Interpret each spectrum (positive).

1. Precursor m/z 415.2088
m/z 119.084   10000 <C9H11+>, 88.075   4575, 120.089   2703, 67.053   994 <C5H7+>, 262.880   935, 213.109   928 <C11H17O4+>, 181.100   927 <C14H13+>, 211.135   919, 135.081   916, 399.211   914, 217.119   889 <C14H17O2+>, 101.057   889, 150.138   887, 202.142   883, 107.084   684 <C8H11+>, 151.111   648 <C10H15O+>, 199.997   646, 289.212   572, 113.063   561, 189.085   507, 128.133   426, 123.079   401 <C8H11O+>, 205.975   393, 119.131   332, 64.087   311, 91.049   297, 357.148   252, 121.956   210, 135.173   209
Call: Ion C24H31O6+, likely [M+H]+ of C24H30O6; structure open. Confidence 0.76. RT 28.6 min.

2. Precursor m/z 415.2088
m/z 119.085   10000 <C9H11+>, 88.073   1223, 107.085   1222 <C8H11+>, 123.079   922 <C8H11O+>, 155.084   703 <C12H11+>, 73.064   686 <C4H9O+>, 295.099   686, 70.068   661, 79.056   657, 87.042   649, 71.038   646, 120.086   632, 53.039   626 <C4H5+>, 140.994   624, 109.062   620, 139.109   612, 196.965   610, 117.069   533 <C9H9+>, 93.067   454, 119.131   406, 207.100   405 <C12H15O3+>, 70.036   361, 242.238   292, 110.066   244
Call: Ion C24H31O6+, likely [M+H]+ of C24H30O6; structure open. Confidence 0.70. RT 28.6 min.

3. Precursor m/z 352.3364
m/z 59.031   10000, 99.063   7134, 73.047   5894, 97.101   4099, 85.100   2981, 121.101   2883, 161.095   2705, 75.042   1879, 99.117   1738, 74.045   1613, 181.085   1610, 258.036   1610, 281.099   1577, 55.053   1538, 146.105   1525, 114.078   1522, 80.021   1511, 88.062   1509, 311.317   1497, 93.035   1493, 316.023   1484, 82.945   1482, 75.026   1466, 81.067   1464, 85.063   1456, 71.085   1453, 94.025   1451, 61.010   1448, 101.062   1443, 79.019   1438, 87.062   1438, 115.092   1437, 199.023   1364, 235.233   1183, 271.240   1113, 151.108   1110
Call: Small ions: 121.101 C9H13+, 97.101 C7H13+, 85.100 C6H13+, 71.085 C5H11+, 55.053 C4H7+. RT 28.6 min.

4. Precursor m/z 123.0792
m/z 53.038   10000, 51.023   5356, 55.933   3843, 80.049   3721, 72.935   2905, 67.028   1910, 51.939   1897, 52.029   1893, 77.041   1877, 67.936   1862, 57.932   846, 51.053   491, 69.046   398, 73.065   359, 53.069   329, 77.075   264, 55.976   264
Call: Ion formula C8H11O+; adduct and structure open. This scan alone may not settle the call. Some main peaks are unassigned, so the spectrum may be mixed. RT 28.7 min.

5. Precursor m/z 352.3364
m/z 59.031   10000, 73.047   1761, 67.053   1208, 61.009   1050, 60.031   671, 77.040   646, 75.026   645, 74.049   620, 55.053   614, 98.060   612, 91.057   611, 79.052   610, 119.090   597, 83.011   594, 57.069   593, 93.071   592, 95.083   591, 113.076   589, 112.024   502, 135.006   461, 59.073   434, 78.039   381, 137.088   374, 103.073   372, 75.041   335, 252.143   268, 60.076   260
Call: Small ions: 98.060 C5H8NO+, 67.053 C5H7+, 57.069 C4H9+, 55.053 C4H7+. RT 28.7 min.

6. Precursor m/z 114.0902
m/z 114.090   10000 <precursor>, 55.053   6519 <C4H7+>, 69.069   6479 <C5H9+>, 96.081   6470 <C6H10N+>, 55.933   6045, 57.934   3699, 57.035   3289, 56.057   3223, 85.888   1249, 96.108   656, 96.123   456, 59.925   329, 57.067   273
Call: Ion C6H12NO+, likely [M+H]+ of C6H11NO; structure open. Confidence 0.87. RT 28.7 min.
Candidates for C6H11NO [M+H]+, with the chance of each: Caprolactam, OC1=NCCCCC1 (0.30) | 5-amino-3-methylcyclopent-2-en-1-ol, CC1=CC(O)C(N)C1 (0.06) | Cyclohexanone oxime, ON=C1CCCCC1 (0.06) | 1-aminohex-4-en-2-one, CC=CCC(=O)CN (0.06) | other (0.52)

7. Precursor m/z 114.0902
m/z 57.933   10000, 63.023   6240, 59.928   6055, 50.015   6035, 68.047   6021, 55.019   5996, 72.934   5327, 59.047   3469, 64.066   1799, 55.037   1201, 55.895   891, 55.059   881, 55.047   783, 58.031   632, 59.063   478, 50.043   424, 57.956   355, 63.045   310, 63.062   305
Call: Ion formula probably C6H12NO+. Some main peaks are unassigned, so the spectrum may be mixed. RT 28.8 min.

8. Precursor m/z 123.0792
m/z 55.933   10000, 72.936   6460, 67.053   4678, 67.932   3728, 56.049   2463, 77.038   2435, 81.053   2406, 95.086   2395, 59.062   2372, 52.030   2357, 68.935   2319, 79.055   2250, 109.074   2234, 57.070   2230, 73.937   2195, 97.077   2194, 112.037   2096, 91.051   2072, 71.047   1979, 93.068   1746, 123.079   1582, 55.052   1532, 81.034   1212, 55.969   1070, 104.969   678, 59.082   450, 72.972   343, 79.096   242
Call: Ion formula probably C8H11O+. Some main peaks are unassigned, so the spectrum may be mixed. RT 28.8 min.

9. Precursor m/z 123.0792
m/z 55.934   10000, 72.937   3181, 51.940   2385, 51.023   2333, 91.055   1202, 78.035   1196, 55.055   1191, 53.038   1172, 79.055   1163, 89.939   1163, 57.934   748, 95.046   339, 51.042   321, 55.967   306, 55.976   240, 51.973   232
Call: Ion formula probably C8H11O+. This scan alone may not settle the call. Some main peaks are unassigned, so the spectrum may be mixed. RT 28.8 min.

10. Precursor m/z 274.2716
m/z 70.066   10000, 88.074   4849 <C4H10NO+>, 57.069   4771 <C4H9+>, 102.090   2458 <C5H12NO+>, 53.039   2446 <C4H5+>, 119.081   1991, 135.937   1470, 70.102   693, 91.046   351
Call: Ion formula C16H36NO2+; adduct and structure open. This scan alone may not settle the call. Confidence 0.92. RT 28.9 min.

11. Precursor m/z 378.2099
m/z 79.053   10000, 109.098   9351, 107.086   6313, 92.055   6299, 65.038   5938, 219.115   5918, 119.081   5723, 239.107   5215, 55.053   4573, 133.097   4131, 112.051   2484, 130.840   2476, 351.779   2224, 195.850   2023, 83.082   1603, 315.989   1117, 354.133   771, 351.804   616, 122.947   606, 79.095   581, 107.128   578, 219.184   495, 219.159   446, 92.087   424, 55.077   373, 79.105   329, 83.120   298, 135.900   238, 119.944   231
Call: Ion formula probably C17H32NO8+. This scan alone may not settle the call. Some main peaks are unassigned, so the spectrum may be mixed. RT 28.9 min.

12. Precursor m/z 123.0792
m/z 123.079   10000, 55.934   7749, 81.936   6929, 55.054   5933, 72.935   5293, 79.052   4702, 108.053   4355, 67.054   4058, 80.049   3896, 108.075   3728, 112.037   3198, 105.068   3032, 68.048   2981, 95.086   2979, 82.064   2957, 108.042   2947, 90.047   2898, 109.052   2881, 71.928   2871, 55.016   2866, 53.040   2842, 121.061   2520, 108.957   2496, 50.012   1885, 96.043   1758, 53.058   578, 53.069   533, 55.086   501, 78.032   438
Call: Ion formula C8H11O+; adduct and structure open. Some main peaks are unassigned, so the spectrum may be mixed. RT 29.0 min.

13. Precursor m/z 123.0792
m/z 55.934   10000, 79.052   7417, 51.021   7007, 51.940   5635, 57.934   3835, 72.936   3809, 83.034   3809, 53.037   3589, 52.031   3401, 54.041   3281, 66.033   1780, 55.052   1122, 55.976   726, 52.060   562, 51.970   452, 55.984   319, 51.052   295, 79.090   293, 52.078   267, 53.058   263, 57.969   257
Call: Ion C8H11O+, likely [M+H]+ of C8H10O; structure open. Some main peaks are unassigned, so the spectrum may be mixed. RT 29.0 min.

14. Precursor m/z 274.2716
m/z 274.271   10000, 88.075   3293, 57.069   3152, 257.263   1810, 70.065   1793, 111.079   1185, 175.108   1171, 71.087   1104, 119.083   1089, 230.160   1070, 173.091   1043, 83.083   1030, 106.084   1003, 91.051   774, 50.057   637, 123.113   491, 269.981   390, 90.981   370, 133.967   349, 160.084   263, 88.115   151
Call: Ion formula C16H36NO2+; adduct and structure open. RT 29.1 min.

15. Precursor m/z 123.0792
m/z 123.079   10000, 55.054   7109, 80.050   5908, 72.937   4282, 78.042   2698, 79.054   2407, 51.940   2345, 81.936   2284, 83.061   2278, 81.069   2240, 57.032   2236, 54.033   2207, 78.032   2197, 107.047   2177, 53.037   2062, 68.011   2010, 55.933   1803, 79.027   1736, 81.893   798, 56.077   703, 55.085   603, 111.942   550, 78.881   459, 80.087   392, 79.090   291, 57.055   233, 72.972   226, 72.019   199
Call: Ion C8H11O+, likely [M+H]+ of C8H10O; structure open. Some main peaks are unassigned, so the spectrum may be mixed. RT 29.1 min.

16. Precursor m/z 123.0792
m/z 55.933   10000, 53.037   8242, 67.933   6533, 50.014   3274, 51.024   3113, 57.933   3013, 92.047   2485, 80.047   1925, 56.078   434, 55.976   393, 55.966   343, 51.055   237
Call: Ion formula probably C8H11O+. This scan alone may not settle the call. Some main peaks are unassigned, so the spectrum may be mixed. RT 29.1 min.

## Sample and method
Organism or sample type: Brachypodium distachyon
Mass spectrometer: 6520 Quadrupole Time-of-Flight LC/MS
Preparation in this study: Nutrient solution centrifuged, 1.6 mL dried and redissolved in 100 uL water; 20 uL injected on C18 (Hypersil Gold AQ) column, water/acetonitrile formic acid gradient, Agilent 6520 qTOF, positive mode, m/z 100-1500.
Material: plant growth solution
Strain: Bd21 and SBW25
Study: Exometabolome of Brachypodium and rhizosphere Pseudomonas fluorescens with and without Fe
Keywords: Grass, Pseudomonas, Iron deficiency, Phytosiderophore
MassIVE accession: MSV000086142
